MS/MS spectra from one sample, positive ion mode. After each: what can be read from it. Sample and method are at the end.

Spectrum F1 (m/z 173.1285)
strong (>30%): 155.1179 [C8H15N2O+ loss of H2O] 114.0913 [C6H12NO+ loss of C2H5NO] 87.0916 [C4H11N2+ loss of C4H6O2] 155.0704
medium (5-30%): 86.0838 100.1121 [C6H14N+ loss of C2H3NO2] 128.1435 112.0755 [C6H10NO+ loss of C2H7NO] 120.0235 156.1020 [C8H14NO2+ loss of NH3] 136.0053 111.0440 138.0142 82.9686 128.9845 157.9923 110.8948 68.0542
Which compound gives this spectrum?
C8H17N2O2+; most likely C8H16N2O2 as [M+H]+. No structure assigned. Observed at 910 s.

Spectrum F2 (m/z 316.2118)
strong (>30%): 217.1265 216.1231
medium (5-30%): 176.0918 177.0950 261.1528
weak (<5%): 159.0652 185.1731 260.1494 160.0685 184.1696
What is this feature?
Tentative composition C16H30NO5+. The call may need more than this one scan. Some main peaks are unassigned, so the spectrum may be mixed. Observed at 898 s.

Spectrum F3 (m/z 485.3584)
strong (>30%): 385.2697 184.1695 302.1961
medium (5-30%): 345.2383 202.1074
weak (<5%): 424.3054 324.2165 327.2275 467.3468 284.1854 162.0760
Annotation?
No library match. Candidate ion formulas, none certain: C26H49N2O6+, score 0.74. If right, neutral C26H48N2O6, [M+H]+. If C26H49N2O6+: main product ions: 385.2697 C20H37N2O5+, 345.2383 C17H33N2O5+, 302.1961 C15H28NO5+, 202.1074 C9H16NO4+, 184.1695 C11H22NO+. Observed at 726 s.

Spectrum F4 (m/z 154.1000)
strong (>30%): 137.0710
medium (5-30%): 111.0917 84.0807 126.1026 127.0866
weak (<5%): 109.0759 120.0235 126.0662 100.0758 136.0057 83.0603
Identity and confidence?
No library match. No formula scored well. Observed at 828 s.

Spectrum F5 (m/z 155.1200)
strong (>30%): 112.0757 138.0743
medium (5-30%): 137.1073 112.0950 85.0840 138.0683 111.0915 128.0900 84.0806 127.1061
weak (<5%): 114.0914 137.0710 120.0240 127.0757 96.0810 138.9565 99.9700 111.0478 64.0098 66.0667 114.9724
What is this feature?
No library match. No formula scored well. Observed at 864 s.

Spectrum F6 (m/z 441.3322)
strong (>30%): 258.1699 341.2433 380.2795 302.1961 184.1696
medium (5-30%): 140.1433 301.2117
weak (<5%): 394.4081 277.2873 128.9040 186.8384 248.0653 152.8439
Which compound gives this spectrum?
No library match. Candidate ion formulas, none certain: C24H45N2O5+, score 0.76. If C24H45N2O5+: peaks explained: 380.2795 C22H38NO4+, 341.2433 C18H33N2O4+, 302.1961 C15H28NO5+, 301.2117 C15H29N2O4+, 258.1699 C13H24NO4+, 184.1696 C11H22NO+, 140.1433 C9H18N+. Observed at 847 s.

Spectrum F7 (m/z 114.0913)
strong (>30%): 72.0807 [C4H10N+ loss of C2H2O]
medium (5-30%): 96.0806 [C6H10N+ loss of H2O] 97.0841 86.0963 [C5H12N+ loss of CO] 54.9939 106.0316 63.9943 94.9189 67.0955 66.0625 56.0403
weak (<5%): 54.9123
What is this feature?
C6H12NO+; most likely C6H11NO as [M+H]+. No structure assigned. This scan alone may not settle the call. Observed at 842 s.
Structure candidates for C6H11NO [M+H]+, most likely first: Caprolactam, OC1=NCCCCC1 0.12; something else 0.88

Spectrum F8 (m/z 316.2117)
strong (>30%): 216.1231 [C10H18NO4+ loss of C6H12O]
medium (5-30%): 123.1169 [C9H15+ loss of C7H15NO5] 176.0918 [C7H14NO4+ loss of C9H16O] 184.1696 [C11H22NO+ loss of C5H8O4] 260.1491 [C12H22NO5+ loss of C4H8] 255.1590 [C14H23O4+ loss of C2H7NO]
weak (<5%): 159.0653 128.1072 115.0390 120.0234
Identity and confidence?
Tentatively COC(=O)CCC(=O)OCCN1C(C)(C)CC(O)CC1(C)C or a related isomer (C16H29NO5, [M+H]+). Observed at 923 s.
Structure candidates for C16H29NO5 [M+H]+, most likely first: COC(=O)CCC(=O)OCCN1C(C)(C)CC(O)CC1(C)C 0.37; C=C(CC(=O)OC)OOCCN1C(C)(C)CC(O)CC1(C)C 0.06; COC(=O)CCC(=O)OCCN1C(C)(C)CCC(O)C1(C)C 0.03; something else 0.54

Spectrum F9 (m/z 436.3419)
strong (>30%): 391.2845 [C24H39O4+ loss of C2H7N]
medium (5-30%): 337.2315 336.2282 [C20H32O4+•] 120.0235 324.9129 226.1911 392.0940 239.0291 262.8214 371.9648 146.9328 143.8460 147.0117 277.1969 342.3179 [C24H40N+ loss of C2H6O4] 376.2450 370.9806 417.3523 112.0307
Identity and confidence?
Tentative composition C26H46NO4+. Observed at 830 s.

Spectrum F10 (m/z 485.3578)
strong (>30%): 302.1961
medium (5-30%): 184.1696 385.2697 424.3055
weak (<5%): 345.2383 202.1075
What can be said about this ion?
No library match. Candidate ion formulas, none certain: C26H49N2O6+, score 0.43. Observed at 795 s.

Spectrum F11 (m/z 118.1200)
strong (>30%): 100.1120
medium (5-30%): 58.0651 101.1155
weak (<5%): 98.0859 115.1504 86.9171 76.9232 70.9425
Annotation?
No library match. No formula scored well. Small ions: 58.0651 C3H8N+. Observed at 885 s.

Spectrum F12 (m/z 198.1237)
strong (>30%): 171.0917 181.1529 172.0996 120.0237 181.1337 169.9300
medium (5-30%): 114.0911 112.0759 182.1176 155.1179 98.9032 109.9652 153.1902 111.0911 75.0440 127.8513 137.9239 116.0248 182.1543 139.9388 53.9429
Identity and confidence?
The ion is C9H16N3O2+. This scan alone may not settle the call. Some main peaks are unassigned, so the spectrum may be mixed. Observed at 722 s.

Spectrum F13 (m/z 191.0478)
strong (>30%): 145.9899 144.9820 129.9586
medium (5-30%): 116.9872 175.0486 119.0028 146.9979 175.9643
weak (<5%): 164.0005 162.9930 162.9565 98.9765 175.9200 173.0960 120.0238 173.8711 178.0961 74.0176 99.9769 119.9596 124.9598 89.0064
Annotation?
Likely metal adduct ion. Observed at 932 s.

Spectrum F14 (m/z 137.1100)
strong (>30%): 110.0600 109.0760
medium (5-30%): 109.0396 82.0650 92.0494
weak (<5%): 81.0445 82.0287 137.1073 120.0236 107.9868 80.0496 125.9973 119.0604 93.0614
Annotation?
C8H13N2+; most likely C8H12N2 as [M+H]+. No structure assigned. Some main peaks are unassigned, so the spectrum may be mixed. Observed at 905 s.

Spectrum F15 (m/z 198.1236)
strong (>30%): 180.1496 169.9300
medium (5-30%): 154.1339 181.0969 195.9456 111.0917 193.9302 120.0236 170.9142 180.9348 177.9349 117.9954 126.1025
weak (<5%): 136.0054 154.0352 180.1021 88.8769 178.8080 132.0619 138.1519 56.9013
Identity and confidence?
Tentative composition C9H16N3O2+. Some main peaks are unassigned, so the spectrum may be mixed. Observed at 929 s.

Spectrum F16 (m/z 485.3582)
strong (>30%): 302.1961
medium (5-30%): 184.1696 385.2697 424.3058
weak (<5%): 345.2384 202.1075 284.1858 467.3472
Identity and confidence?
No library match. Candidate ion formulas, none certain: C26H49N2O6+, score 0.72. If right, neutral C26H48N2O6, [M+H]+. If C26H49N2O6+: peaks explained: 424.3058 C24H42NO5+, 385.2697 C20H37N2O5+, 302.1961 C15H28NO5+, 184.1696 C11H22NO+. Observed at 825 s.

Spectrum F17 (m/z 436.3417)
strong (>30%): 391.2844 [C24H39O4+ loss of C2H7N]
medium (5-30%): 337.2318 336.2278 [C20H32O4+•] 418.3262 120.0236 227.1949
weak (<5%): 375.8325 251.0490 365.1168 149.0227 279.1595 385.0912 110.1306 304.9522 113.0521 194.2449 377.2179 229.9127 164.1971 351.9413 323.6809 282.8218
Identity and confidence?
Tentative composition C26H46NO4+. Observed at 765 s.

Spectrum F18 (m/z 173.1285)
strong (>30%): 155.1178 [C8H15N2O+ loss of H2O] 114.0913 [C6H12NO+ loss of C2H5NO] 86.0838 155.0703 87.0916 [C4H11N2+ loss of C4H6O2] 100.1120 [C6H14N+ loss of C2H3NO2] 156.1023 [C8H14NO2+ loss of NH3]
medium (5-30%): 128.1434 136.0059 120.0232 112.0757 [C6H10NO+ loss of C2H7NO] 63.9608 113.9555 93.9807 138.1629 111.0434 72.0803 [C4H10N+ loss of C4H7NO2] 110.0662 51.9937 140.8306 154.9568 63.0012
Identity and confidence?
C8H17N2O2+; most likely C8H16N2O2 as [M+H]+. No structure assigned. Observed at 873 s.

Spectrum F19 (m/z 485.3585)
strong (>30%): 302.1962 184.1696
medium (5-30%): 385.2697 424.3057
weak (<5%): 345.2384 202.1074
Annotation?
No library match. Candidate ion formulas, none certain: C26H49N2O6+, score 0.49. Observed at 860 s.

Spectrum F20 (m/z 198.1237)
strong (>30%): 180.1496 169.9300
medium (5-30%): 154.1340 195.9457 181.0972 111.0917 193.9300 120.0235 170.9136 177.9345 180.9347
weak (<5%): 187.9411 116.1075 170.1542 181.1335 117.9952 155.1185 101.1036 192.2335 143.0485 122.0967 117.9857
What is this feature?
Tentative composition C9H16N3O2+. Some main peaks are unassigned, so the spectrum may be mixed. Observed at 792 s.

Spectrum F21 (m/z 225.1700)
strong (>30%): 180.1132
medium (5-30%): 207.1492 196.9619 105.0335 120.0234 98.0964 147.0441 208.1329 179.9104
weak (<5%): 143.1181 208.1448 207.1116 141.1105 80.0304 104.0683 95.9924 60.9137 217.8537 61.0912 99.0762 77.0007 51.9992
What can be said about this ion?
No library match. Candidate ion formulas, none certain: C11H21N4O+, score 0.41. Precursor loses C2H7N to 180.1132. Small ions: 98.0964 C6H12N+. Observed at 722 s.

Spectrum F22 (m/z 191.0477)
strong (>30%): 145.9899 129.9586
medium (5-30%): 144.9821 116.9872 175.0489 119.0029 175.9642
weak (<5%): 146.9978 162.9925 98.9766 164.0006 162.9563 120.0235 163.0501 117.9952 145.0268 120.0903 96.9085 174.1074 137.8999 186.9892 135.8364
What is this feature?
Likely metal adduct ion. Observed at 871 s.

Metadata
Source given for the study: environmental samples
Instrument: LTQ Orbitrap Velos Pro
Preparation in this study: Filtered stream water, nano-HPLC on in-house C18 column (ACN/water/formic acid gradient), LTQ Orbitrap Velos Pro, positive ESI, data-dependent top 5 CID MS2.
Sample metadata: treatment: DBNPA biocide; time: day 21; setting: Laurel stream; material: stream water; microcosm type: abiotic; health: hydraulic fracturing impacted
Dataset: The impacts of the biocide 2-2-dibromo-3-nitrilopropionamide on microbial community structure and degradation potential in streams impacted by hydraulic fracturing activity
Repository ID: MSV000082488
